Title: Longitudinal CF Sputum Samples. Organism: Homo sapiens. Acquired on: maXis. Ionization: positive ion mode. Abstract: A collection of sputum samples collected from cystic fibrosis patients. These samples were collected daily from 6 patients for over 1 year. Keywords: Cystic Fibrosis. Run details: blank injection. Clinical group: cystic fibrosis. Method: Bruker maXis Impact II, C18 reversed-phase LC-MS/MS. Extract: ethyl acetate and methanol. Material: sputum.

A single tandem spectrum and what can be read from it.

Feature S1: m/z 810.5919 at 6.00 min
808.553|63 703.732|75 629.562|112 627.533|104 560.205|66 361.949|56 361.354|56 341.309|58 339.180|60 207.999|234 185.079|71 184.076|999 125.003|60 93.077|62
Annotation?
Probably PC 38:4, C46H84NO8P, as [M+H]+. A better scan would help confirm this.
Annotated peaks: 627.533 C41H71O4+ (loss of C5H14NO4P); 207.999 C5H7NO6P+
